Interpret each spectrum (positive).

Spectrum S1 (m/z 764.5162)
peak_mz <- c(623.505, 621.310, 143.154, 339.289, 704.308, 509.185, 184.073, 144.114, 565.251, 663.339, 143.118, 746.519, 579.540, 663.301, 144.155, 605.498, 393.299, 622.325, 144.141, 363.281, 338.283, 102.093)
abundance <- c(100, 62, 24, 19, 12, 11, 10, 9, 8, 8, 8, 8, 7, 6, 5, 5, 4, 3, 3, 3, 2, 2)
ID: Small ions: 143.154 C8H19N2+, 143.118 C7H15N2O+. No formula scored well. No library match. RT = 285 s

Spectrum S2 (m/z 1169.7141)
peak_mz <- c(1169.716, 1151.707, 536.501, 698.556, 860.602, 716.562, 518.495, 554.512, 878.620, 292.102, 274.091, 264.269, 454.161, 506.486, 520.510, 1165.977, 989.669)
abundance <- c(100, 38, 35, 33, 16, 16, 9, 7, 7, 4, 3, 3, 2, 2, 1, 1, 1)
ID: Likely formula C57H104N2O22 ([M+H]+, ion C57H105N2O22+). Estimated probability 0.82. RT = 285 s.
Peak formulas, by exact mass: 1169.716 = precursor | 1151.707 = C57H103N2O21+ | 878.620 = C46H88NO14+ | 698.556 = C40H76NO8+ | 518.495 = C34H64NO2+ | 292.102 = C11H18NO8+ | 274.091 = C11H16NO7+ | 264.269 = C18H34N+
Structure candidates for C57H104N2O22 [M+H]+, most likely first: 0.13 GM3 t18:0/16:1, CCCCCCCCCC=CCCCCC(=O)NC(COC1OC(CO)C(OC2OC(CO)C(O)C(OC3(C(=O)O)CC(O)C(NC(C)=O)C(C(O)C(O)CO)O3)C2O)C(O)C1O)C(O)C(O)CCCCCCCCCCCCCC | 0.03 CCCCCCCCCCCCCC=CC(O)C(COC1OC(CO)C(OC2OC(CO)C(O)C(OC3(C(=O)O)CC(O)C(NC(C)=O)C(C(O)C(O)CO)O3)C2O)C(O)C1O)NC(=O)C(O)CCCCCCCCCCCCCC (in silico) | 0.84 not listed

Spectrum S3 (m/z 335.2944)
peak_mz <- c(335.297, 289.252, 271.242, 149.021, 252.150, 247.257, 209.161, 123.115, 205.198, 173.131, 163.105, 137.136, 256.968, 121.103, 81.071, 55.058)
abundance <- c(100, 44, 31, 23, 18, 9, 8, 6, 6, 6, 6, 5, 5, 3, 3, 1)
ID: Mass differences fit C2H6O to 289.252. Small ions: 81.071 C6H9+. No formula scored well. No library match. RT = 306 s

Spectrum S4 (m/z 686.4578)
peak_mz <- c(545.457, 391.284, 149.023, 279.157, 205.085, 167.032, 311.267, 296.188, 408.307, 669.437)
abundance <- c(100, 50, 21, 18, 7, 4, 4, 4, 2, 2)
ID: Best ion formula, uncertain: C40H64NO8+. This ion alone may not settle the call. Estimated probability 0.68. RT = 315 s.
Peak formulas, by exact mass: 545.457 = C35H61O4+ | 391.284 = C24H39O4+ | 279.157 = C16H23O4+ | 205.085 = C12H13O3+ | 149.023 = C8H5O3+

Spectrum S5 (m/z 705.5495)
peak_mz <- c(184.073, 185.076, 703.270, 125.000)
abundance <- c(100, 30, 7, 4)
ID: Likely formula C38H77N2O7P ([M+H]+, ion C38H78N2O7P+). Estimated probability 0.73. RT = 323 s.
Peak formulas, by exact mass: 184.073 = C5H15NO4P+

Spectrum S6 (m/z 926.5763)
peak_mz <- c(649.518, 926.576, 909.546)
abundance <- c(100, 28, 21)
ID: Likely formula C49H81O13P ([M+NH4]+, ion C49H85NO13P+). Estimated probability 0.87. RT = 324 s.
Peak formulas, by exact mass: 926.576 = precursor | 909.546 = C49H82O13P+

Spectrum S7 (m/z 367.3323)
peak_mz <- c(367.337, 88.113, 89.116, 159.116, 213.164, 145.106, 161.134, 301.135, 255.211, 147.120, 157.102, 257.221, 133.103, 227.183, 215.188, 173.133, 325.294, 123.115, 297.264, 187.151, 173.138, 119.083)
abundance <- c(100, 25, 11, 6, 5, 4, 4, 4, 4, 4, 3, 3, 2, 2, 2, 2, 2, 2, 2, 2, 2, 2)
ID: Small ions: 157.102 C12H13+. No formula scored well. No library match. RT = 337 s

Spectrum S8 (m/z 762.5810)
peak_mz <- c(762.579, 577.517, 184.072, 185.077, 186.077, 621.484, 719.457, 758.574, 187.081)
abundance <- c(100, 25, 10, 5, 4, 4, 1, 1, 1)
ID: Best ion formula, uncertain: C43H82NNaO6P+. This ion alone may not settle the call. RT = 376 s

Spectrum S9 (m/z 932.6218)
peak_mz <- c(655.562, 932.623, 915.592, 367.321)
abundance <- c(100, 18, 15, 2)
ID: Likely formula C49H87O13P ([M+NH4]+, ion C49H91NO13P+). Likely class: Glycerophospholipids. This scan alone may not settle the call. Estimated probability 0.89. RT = 385 s.
Peak formulas, by exact mass: 932.623 = precursor | 915.592 = C49H88O13P+ | 655.562 = C43H75O4+

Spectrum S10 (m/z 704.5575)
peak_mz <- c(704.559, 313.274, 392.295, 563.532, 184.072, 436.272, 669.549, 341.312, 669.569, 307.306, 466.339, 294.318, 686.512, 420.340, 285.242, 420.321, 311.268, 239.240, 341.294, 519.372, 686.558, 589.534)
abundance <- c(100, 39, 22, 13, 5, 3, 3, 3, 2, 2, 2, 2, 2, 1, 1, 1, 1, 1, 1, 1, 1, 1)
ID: The ion is C39H79NO7P+. Likely class: Glycerophospholipids. This scan alone may not settle the call. Estimated probability 0.98. RT = 456 s.
Peak formulas, by exact mass: 704.559 = precursor | 313.274 = C19H37O3+ | 184.072 = C9H12O4+•

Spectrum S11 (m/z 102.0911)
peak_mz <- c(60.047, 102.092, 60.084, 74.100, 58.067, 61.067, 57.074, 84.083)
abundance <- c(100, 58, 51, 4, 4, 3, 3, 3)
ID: Best ion formula, uncertain: C5H12NO+. RT = 469 s

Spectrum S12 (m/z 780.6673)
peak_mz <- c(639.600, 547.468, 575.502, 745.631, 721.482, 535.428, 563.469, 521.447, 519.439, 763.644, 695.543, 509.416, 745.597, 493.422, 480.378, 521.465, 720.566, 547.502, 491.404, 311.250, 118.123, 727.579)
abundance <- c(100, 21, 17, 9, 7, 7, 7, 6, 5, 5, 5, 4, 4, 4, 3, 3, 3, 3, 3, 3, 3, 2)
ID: Best ion formula, uncertain: C47H90NO7+. This scan alone may not settle the call. RT = 501 s

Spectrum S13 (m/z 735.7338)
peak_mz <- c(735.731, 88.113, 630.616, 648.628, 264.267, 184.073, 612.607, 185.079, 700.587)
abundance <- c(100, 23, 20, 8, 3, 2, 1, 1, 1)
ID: Small ions: 88.113 C5H14N+. Formula candidates: C47H95N2O3+ 0.30. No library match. RT = 509 s

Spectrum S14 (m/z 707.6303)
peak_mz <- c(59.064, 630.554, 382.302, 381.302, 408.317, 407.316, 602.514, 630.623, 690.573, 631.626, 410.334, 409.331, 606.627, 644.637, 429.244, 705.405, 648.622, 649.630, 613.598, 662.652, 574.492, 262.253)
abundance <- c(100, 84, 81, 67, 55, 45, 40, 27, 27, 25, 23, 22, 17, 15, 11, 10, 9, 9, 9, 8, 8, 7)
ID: The ion is C43H83N2O5+. This ion alone may not settle the call. RT = 513 s

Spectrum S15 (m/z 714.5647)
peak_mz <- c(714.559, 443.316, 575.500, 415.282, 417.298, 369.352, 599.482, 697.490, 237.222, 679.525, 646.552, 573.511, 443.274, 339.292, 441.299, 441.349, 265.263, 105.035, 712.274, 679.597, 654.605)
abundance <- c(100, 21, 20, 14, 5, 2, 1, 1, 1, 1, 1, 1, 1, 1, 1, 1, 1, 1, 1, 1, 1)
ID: Formula candidates: C44H76NO6+ 0.63. Assuming C44H76NO6+: fragments: 599.482 C42H63O2+, 575.500 C37H67O4+, 443.316 C28H43O4+, 417.298 C26H41O4+, 415.282 C26H39O4+, 369.352 C27H45+, 237.222 C16H29O+. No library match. RT = 513 s

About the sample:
Run type: pooled QC
Method: positive mode QTOF lipidomics
Data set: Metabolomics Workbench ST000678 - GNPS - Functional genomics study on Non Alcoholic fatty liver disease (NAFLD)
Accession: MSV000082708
